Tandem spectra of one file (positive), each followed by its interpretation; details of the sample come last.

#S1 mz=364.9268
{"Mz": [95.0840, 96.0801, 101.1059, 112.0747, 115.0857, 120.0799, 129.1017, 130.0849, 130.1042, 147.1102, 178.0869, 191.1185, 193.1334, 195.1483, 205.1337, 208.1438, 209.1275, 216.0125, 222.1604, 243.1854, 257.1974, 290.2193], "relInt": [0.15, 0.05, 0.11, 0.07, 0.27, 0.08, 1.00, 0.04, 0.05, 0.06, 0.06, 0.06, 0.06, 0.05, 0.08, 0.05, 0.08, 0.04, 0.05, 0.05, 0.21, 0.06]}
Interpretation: Fragments with one fitting formula: 147.1102 C6H15N2O2+, 115.0857 C5H11N2O+, 101.1059 C5H13N2+. Elutes at 6.4 min.

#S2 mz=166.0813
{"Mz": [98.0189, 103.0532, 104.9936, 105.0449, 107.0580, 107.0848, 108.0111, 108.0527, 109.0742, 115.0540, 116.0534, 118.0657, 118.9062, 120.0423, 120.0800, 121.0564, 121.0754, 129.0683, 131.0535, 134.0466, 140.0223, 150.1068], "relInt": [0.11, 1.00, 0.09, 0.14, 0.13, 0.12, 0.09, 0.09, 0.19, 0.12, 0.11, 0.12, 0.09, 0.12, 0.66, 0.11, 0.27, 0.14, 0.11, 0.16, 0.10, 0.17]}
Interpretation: Neutral losses: C5H8 to 98.0189. Elutes at 4.1 min.

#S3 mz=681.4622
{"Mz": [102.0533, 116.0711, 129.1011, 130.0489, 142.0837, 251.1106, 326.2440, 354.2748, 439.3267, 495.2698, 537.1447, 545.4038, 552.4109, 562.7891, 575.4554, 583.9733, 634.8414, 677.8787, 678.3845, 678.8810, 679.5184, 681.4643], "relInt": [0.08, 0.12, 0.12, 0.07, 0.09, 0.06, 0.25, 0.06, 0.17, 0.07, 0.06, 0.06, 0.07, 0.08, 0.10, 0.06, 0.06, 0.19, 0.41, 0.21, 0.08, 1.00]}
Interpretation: Composition C36H62N6NaO5+; not identified further. Another ion of the same compound would help confirm this. Elutes at 7.7 min.

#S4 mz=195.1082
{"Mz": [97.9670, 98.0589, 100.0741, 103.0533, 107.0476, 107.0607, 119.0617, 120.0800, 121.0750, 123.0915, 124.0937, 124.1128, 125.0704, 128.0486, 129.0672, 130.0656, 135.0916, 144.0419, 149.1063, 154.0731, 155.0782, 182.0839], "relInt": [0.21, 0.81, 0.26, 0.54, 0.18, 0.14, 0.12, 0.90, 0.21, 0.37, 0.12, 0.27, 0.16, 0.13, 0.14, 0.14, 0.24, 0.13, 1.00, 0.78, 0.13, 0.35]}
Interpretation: The ion at 98.0589 would be the monomer if this is a proton-bound dimer. Fragments with one fitting formula: 124.1128 C8H14N+. Elutes at 4.2 min.

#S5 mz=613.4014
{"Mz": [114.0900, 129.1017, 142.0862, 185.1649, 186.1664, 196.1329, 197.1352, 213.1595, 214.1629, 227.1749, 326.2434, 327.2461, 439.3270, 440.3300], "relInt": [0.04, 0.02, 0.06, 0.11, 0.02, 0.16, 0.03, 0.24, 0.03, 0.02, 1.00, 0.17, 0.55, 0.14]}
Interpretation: Tentative composition C33H53N6O5+. (p = 0.58). Elutes at 6.7 min.
Peak formulas, by exact mass: 213.1595 = C11H21N2O2+ | 196.1329 = C11H18NO2+ | 185.1649 = C10H21N2O+ | 142.0862 = C7H12NO2+
Ranked candidates for C33H52N6O5 [M+H]+: CNC(C(=O)NC(C(=O)N(C)C(C(=O)N(C)C(C(=O)NCC(=O)c1c[nH]c2ccccc12)C(C)C)C(C)C)C(C)C)C(C)C (in silico): 12% | something else: 88%

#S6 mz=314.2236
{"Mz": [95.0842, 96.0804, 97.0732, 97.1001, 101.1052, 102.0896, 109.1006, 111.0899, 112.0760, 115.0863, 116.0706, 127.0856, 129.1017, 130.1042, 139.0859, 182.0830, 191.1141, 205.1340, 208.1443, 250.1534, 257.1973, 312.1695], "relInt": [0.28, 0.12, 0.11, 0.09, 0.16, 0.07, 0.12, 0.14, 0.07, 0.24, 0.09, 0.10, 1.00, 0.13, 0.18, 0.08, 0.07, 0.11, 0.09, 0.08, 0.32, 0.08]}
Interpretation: Fragments with one fitting formula: 115.0863 C5H11N2O+, 101.1052 C5H13N2+, 97.1001 C7H13+. Elutes at 6.4 min.

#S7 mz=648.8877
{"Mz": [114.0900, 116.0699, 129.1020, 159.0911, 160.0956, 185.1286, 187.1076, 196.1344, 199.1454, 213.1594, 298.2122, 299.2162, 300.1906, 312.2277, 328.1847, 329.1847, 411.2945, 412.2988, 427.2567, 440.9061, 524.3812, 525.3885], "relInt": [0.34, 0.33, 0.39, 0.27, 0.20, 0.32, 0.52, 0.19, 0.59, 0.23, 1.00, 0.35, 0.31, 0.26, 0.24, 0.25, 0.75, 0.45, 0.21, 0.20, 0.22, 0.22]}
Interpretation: Fragments with one fitting formula: 116.0699 C5H10NO2+. Elutes at 7.7 min.

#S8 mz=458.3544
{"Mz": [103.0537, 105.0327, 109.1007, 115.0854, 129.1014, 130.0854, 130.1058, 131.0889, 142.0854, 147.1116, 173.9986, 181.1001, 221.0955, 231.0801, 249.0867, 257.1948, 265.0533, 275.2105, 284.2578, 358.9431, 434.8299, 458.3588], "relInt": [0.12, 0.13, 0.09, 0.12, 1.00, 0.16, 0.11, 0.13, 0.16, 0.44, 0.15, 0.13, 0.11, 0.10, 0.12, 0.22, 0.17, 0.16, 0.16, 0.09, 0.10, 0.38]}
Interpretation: C24H48N3O5+; most likely C24H47N3O5 as [M+H]+. No structure assigned. This scan alone may not settle the call. (p = 0.88). Elutes at 8.0 min.
Peak formulas, by exact mass: 458.3588 = precursor | 284.2578 = C17H34NO2+ | 221.0955 = C16H13O+ | 181.1001 = C14H13+ | 147.1116 = C6H15N2O2+ | 142.0854 = C7H12NO2+ | 130.0854 = C6H12NO2+ | 115.0854 = C5H11N2O+ | 109.1007 = C8H13+ | 105.0327 = C7H5O+ | 103.0537 = C8H7+
Ranked candidates for C24H47N3O5 [M+H]+: CCCCCCCCCC(O)CC(=O)NC(C(=O)NC(CCCCN)C(=O)O)C(C)CC (in silico): 7% | CCCCCCCCCC(O)CC(=O)NC(CC(C)C)C(=O)NC(CCCCN)C(=O)O (in silico): 5% | something else: 88%

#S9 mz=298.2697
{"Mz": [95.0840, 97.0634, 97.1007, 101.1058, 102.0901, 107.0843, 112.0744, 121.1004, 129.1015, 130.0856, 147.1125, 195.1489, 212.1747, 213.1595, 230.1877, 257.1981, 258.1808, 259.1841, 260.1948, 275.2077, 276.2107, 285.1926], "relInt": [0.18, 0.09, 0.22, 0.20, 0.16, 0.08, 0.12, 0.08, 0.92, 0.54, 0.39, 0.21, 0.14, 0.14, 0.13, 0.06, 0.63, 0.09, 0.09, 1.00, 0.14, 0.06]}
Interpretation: Fragments with one fitting formula: 97.1007 C7H13+. Elutes at 7.5 min.

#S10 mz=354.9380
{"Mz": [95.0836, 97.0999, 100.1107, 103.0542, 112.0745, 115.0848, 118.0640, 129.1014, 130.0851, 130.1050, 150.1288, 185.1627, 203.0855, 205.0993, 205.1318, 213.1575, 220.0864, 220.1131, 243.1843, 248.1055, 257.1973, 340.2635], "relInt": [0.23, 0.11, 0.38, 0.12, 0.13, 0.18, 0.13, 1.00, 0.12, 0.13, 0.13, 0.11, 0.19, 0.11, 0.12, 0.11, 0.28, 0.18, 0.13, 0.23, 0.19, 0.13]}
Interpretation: Fragments with one fitting formula: 115.0848 C5H11N2O+, 100.1107 C6H14N+, 97.0999 C7H13+. Elutes at 7.1 min.

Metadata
Organism: Photorhabdus or Xenorhabdus
Instrument: impact
Study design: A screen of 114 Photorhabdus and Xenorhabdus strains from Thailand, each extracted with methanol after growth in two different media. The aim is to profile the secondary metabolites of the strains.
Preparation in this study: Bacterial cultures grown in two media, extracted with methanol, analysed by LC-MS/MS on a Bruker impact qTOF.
Material: bacterial culture extract
Method: Bruker impact qTOF LC-MS/MS
Extract: methanol
Project: PhotoXeno Thai screen
Keywords: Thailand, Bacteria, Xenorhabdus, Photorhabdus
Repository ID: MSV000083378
